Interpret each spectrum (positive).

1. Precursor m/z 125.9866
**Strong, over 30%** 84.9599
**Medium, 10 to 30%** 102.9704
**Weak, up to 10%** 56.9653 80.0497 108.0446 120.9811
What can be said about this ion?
Probably not a sample metabolite as such: calcium adduct ion, CaC3H4NO2+. Retention 190 s.

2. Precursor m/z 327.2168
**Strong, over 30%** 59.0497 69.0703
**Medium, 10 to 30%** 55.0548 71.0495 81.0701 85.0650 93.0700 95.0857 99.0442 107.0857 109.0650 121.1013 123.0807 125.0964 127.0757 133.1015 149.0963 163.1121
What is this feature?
Likely formula C18H30O5 ([M+H]+, ion C18H31O5+). Retention 192 s.
Peak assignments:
  163.1121 = C11H15O+
  149.0963 = C10H13O+
  133.1015 = C10H13+
  127.0757 = C7H11O2+
  125.0964 = C8H13O+
  123.0807 = C8H11O+
  121.1013 = C9H13+
  109.0650 = C7H9O+
  107.0857 = C8H11+
  99.0442 = C5H7O2+
  95.0857 = C7H11+
  93.0700 = C7H9+
  85.0650 = C5H9O+
  81.0701 = C6H9+
  71.0495 = C4H7O+
  69.0703 = C5H9+
  59.0497 = C3H7O+
  55.0548 = C4H7+

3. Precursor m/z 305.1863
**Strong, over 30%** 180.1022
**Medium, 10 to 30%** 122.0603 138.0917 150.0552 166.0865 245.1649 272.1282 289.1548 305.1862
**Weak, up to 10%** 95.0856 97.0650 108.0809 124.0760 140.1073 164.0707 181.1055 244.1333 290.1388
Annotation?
Likely formula C17H24N2O3 ([M+H]+, ion C17H25N2O3+). Retention 192 s.
Peak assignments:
  305.1862 = C17H25N2O3+ (precursor)
  289.1548 = C16H21N2O3+ (loss of CH4)
  245.1649 = C15H21N2O+ (loss of C2H4O2)
  244.1333 = C15H18NO2+ (loss of C2H7NO)
  180.1022 = C10H14NO2+
  166.0865 = C9H12NO2+
  164.0707 = C9H10NO2+
  150.0552 = C8H8NO2+
  140.1073 = C8H14NO+
  138.0917 = C8H12NO+
  124.0760 = C7H10NO+
  122.0603 = C7H8NO+
  108.0809 = C7H10N+
  97.0650 = C6H9O+
  95.0856 = C7H11+

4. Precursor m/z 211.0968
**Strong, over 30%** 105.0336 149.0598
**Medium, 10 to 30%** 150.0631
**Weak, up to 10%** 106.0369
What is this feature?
Tentatively 2-(2-Hydroxyethoxy)ethyl benzoate, O=C(OCCOCCO)c1ccccc1 or a related isomer (C11H14O4, [M+H]+). Likely class: Benzene and substituted derivatives. Retention 192 s.
Structure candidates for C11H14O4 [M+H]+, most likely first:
  2-(2-Hydroxyethoxy)ethyl benzoate, O=C(OCCOCCO)c1ccccc1: 44%
  something else: 56%
Peak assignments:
  149.0598 = C9H9O2+ (loss of C2H6O2)
  105.0336 = C7H5O+

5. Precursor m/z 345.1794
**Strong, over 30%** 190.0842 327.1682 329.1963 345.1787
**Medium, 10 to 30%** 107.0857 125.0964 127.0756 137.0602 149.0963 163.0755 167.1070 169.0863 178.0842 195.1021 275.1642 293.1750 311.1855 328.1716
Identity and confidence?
Mass differences fit H2O to 327.1682. Low-mass fragments fit 149.0963 C10H13O+, 127.0756 C7H11O2+, 125.0964 C8H13O+, 107.0857 C8H11+. Retention 189 s.

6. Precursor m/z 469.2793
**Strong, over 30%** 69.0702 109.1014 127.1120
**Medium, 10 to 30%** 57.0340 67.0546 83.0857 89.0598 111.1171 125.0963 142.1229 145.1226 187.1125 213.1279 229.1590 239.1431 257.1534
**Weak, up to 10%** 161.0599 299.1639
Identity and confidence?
Likely formula C25H40O8 ([M+H]+, ion C25H41O8+). This scan alone may not settle the call. Retention 183 s.
Peak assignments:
  257.1534 = C17H21O2+
  239.1431 = C17H19O+
  229.1590 = C16H21O+
  213.1279 = C15H17O+
  187.1125 = C13H15O+
  161.0599 = C10H9O2+
  145.1226 = C8H17O2+
  127.1120 = C8H15O+
  125.0963 = C8H13O+
  111.1171 = C8H15+
  109.1014 = C8H13+
  89.0598 = C4H9O2+
  83.0857 = C6H11+
  69.0702 = C5H9+
  67.0546 = C5H7+
  57.0340 = C3H5O+

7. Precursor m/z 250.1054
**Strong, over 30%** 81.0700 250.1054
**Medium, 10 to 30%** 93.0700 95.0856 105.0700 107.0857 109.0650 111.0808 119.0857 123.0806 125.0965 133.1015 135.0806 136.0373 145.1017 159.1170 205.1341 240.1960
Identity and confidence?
Likely formula C11H17NO4 ([M+Na]+, ion C11H17NNaO4+). Likely class: Carboxylic acids and derivatives. Another ion of the same compound would help confirm this. Retention 186 s.
Peak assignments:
  250.1054 = C11H17NNaO4+ (precursor)
  136.0373 = C5H7NNaO2+
  135.0806 = C9H11O+
  133.1015 = C10H13+
  125.0965 = C8H13O+
  123.0806 = C8H11O+
  119.0857 = C9H11+
  111.0808 = C7H11O+
  109.0650 = C7H9O+
  107.0857 = C8H11+
  105.0700 = C8H9+
  95.0856 = C7H11+
  93.0700 = C7H9+
  81.0700 = C6H9+

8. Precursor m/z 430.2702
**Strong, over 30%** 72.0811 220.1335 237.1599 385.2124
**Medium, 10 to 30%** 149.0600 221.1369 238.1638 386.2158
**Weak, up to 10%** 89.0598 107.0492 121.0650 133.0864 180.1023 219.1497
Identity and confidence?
Mass differences fit C2H7N to 385.2124. Low-mass fragments fit 107.0492 C7H7O+, 72.0811 C4H10N+. Formula candidates: C24H36N3O4+ (85% of fragment height). Retention 187 s.

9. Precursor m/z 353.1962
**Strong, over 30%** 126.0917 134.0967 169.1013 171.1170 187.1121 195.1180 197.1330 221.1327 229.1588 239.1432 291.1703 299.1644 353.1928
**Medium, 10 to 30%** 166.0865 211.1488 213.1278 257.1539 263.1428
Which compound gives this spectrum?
Probably not a sample metabolite as such: calcium adduct ion, CaC13H33N2O6+. Retention 183 s.

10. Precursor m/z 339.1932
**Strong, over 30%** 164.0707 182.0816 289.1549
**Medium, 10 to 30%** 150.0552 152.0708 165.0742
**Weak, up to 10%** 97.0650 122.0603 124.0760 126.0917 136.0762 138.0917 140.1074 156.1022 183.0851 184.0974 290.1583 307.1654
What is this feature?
Ion formula probably C20H28NaO3+. The call may need more than this one scan. Some main peaks are unassigned, so the spectrum may be mixed. Retention 183 s.

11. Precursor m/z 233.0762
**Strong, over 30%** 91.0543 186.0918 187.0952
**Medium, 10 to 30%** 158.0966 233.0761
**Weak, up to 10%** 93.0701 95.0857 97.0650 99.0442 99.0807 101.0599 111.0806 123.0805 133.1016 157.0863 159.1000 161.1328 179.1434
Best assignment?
Low-mass fragments fit 158.0966 C11H12N+, 91.0543 C7H7+. Commonly read as 91.0543 (benzyl or tropylium), though other structures fit. Retention 185 s.

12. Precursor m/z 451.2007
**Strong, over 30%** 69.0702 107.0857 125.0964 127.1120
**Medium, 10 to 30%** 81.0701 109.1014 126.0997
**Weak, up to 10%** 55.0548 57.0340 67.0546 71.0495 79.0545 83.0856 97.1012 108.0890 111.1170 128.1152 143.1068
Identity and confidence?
Low-mass fragments fit 127.1120 C8H15O+, 125.0964 C8H13O+, 111.1170 C8H15+, 109.1014 C8H13+, 107.0857 C8H11+, 81.0701 C6H9+, 69.0702 C5H9+, 67.0546 C5H7+, 57.0340 C3H5O+, 55.0548 C4H7+. Formula candidates: C29H27N2O3+ (89% of fragment height). Retention 191 s.

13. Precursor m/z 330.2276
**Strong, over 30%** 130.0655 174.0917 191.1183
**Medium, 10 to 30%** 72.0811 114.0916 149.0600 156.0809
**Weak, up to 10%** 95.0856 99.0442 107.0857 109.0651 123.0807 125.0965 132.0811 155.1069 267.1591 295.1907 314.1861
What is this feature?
The ion is C17H32NO5+. This scan alone may not settle the call. Retention 184 s.
Peak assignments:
  295.1907 = C17H27O4+ (loss of H2O + NH3)
  267.1591 = C15H23O4+ (loss of C2H9NO)
  174.0917 = C11H12NO+
  156.0809 = C11H10N+
  155.1069 = C9H15O2+
  149.0600 = C9H9O2+
  125.0965 = C8H13O+
  123.0807 = C8H11O+
  107.0857 = C8H11+
  99.0442 = C5H7O2+
  95.0856 = C7H11+

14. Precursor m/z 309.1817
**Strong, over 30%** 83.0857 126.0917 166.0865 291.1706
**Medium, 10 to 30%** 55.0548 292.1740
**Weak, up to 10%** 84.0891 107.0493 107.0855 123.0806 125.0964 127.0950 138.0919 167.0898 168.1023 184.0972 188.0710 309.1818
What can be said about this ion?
Ion formula probably C16H25N2O4+. This scan alone may not settle the call. Retention 182 s.
Peak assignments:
  309.1818 = C16H25N2O4+ (precursor)
  291.1706 = C16H23N2O3+ (loss of H2O)
  184.0972 = C9H14NO3+
  168.1023 = C9H14NO2+
  166.0865 = C9H12NO2+
  126.0917 = C7H12NO+
  83.0857 = C6H11+
  55.0548 = C4H7+

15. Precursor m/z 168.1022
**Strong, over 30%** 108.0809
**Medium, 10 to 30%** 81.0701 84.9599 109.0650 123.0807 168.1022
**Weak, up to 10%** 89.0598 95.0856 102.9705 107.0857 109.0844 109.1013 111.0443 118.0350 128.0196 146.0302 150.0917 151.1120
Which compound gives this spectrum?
Likely formula C9H13NO2 ([M+H]+, ion C9H14NO2+). Retention 189 s.
Peak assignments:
  168.1022 = C9H14NO2+ (precursor)
  150.0917 = C9H12NO+ (loss of H2O)
  123.0807 = C8H11O+ (loss of CH3NO)
  111.0443 = C6H7O2+ (loss of C3H7N)
  109.0650 = C7H9O+ (loss of C2H5NO)
  108.0809 = C7H10N+ (loss of C2H4O2)
  107.0857 = C8H11+ (loss of CH3NO2)
  95.0856 = C7H11+ (loss of C2H3NO2)
  81.0701 = C6H9+ (loss of C3H5NO2)

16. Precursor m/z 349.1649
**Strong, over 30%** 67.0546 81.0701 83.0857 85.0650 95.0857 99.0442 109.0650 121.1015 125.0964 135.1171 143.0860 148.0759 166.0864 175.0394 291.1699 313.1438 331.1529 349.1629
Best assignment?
Mass differences fit 2 H2O to 313.1438. Low-mass fragments fit 143.0860 C11H11+, 135.1171 C10H15+, 125.0964 C8H13O+, 121.1015 C9H13+, 109.0650 C7H9O+, 99.0442 C5H7O2+, 95.0857 C7H11+, 85.0650 C5H9O+, 83.0857 C6H11+, 81.0701 C6H9+, 67.0546 C5H7+. Retention 192 s.

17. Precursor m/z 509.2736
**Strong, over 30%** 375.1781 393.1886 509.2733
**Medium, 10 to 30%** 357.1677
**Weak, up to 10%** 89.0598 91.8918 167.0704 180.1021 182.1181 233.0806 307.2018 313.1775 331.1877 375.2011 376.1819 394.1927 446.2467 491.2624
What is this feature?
Ion formula probably C25H42NaO9+. Retention 182 s.
Structure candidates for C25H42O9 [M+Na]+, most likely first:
  CCC(C)(C)C(=O)OC1CC(C)(O)C(O)C2=CC(O)C(C)C(CCC(O)CC(O)CC(=O)O)C21: 21%
  something else: 79%
Peak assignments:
  509.2733 = C25H42NaO9+ (precursor)
  491.2624 = C25H40NaO8+ (loss of H2O)
  393.1886 = C19H30NaO7+
  375.1781 = C19H28NaO6+
  331.1877 = C18H28NaO4+
  313.1775 = C18H26NaO3+
  233.0806 = C13H13O4+
  167.0704 = C9H11O3+
  89.0598 = C4H9O2+

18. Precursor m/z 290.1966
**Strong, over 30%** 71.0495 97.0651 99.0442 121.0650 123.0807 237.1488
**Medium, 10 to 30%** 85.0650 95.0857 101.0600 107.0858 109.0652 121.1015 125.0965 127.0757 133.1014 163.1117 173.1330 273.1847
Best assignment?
Likely formula C14H24O5 ([M+NH4]+, ion C14H28NO5+). Retention 188 s.
Peak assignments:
  237.1488 = C14H21O3+ (loss of 2 H2O + NH3)
  173.1330 = C13H17+
  163.1117 = C11H15O+
  133.1014 = C10H13+
  127.0757 = C7H11O2+
  125.0965 = C8H13O+
  123.0807 = C8H11O+
  121.1015 = C9H13+
  121.0650 = C8H9O+
  109.0652 = C7H9O+
  107.0858 = C8H11+
  101.0600 = C5H9O2+
  99.0442 = C5H7O2+
  97.0651 = C6H9O+
  95.0857 = C7H11+
  85.0650 = C5H9O+
  71.0495 = C4H7O+

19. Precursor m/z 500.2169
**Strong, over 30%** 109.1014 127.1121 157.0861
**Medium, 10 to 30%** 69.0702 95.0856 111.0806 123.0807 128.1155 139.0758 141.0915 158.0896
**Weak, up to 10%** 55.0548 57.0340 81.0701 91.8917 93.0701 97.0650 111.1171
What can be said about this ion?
Low-mass fragments fit 157.0861 C8H13O3+, 141.0915 C8H13O2+, 127.1121 C8H15O+, 123.0807 C8H11O+, 111.1171 C8H15+, 111.0806 C7H11O+, 109.1014 C8H13+, 97.0650 C6H9O+, 95.0856 C7H11+, 93.0701 C7H9+, 81.0701 C6H9+, 69.0702 C5H9+. Retention 186 s.

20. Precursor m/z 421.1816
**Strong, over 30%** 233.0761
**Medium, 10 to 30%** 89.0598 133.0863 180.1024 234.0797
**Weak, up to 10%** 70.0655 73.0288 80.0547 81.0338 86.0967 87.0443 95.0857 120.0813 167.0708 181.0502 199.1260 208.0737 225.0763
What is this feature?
Low-mass fragments fit 133.0863 C6H13O3+, 89.0598 C4H9O2+, 86.0967 C5H12N+. Commonly read as 89.0598 (polyethylene glycol unit), though other structures fit. Retention 184 s.

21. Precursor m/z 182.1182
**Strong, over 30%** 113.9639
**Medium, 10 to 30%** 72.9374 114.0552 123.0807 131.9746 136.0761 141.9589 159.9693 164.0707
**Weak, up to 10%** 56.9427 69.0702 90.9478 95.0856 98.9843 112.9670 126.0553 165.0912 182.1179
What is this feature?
Ion formula probably C10H16NO2+. This scan alone may not settle the call. Some main peaks are unassigned, so the spectrum may be mixed. Retention 185 s.

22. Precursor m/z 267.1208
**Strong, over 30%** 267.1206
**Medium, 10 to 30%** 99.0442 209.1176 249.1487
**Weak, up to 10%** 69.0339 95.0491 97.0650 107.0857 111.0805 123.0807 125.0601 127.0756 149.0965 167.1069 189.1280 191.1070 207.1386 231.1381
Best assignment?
Likely formula C12H20O5 ([M+Na]+, ion C12H20NaO5+). Retention 188 s.
Peak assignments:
  267.1206 = C12H20NaO5+ (precursor)
  209.1176 = C12H17O3+ (loss of H3NaO2)
  191.1070 = C12H15O2+ (loss of H5NaO3)
  167.1069 = C10H15O2+
  149.0965 = C10H13O+
  127.0756 = C7H11O2+
  125.0601 = C7H9O2+
  123.0807 = C8H11O+
  111.0805 = C7H11O+
  107.0857 = C8H11+
  99.0442 = C5H7O2+
  97.0650 = C6H9O+
  95.0491 = C6H7O+
  69.0339 = C4H5O+

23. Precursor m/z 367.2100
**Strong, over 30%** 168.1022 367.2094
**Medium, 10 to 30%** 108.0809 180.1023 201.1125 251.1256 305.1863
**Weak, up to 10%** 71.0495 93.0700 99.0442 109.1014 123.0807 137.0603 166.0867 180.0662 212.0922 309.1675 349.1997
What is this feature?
Ion formula probably C18H32NaO6+. Retention 190 s.

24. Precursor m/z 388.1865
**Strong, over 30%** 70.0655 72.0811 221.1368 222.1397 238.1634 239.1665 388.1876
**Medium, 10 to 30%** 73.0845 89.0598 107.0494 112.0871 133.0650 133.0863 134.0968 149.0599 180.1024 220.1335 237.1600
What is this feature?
Low-mass fragments fit 134.0968 C9H12N+, 133.0863 C6H13O3+, 112.0871 C5H10N3+, 107.0494 C7H7O+, 89.0598 C4H9O2+, 72.0811 C4H10N+, 70.0655 C4H8N+. Commonly read as 89.0598 (polyethylene glycol unit), 70.0655 (proline immonium), though other structures fit. Formula candidates: C20H26N3O5+ (90% of fragment height). Retention 187 s.

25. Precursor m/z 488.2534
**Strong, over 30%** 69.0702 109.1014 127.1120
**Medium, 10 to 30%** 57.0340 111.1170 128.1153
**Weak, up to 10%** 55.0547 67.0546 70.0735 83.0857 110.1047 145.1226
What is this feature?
Ion formula probably C20H42NO10S+. Another ion of the same compound would help confirm this. Retention 191 s.
Peak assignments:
  127.1120 = C8H15O+
  111.1170 = C8H15+
  109.1014 = C8H13+
  69.0702 = C5H9+
  67.0546 = C5H7+
  57.0340 = C3H5O+

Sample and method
Organism: Homo sapiens
Mass spectrometer: Q Exactive
Study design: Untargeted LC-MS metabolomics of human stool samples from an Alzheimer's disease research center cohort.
Run details: material: stool
Data set: U19 Stanford ADRC Samples
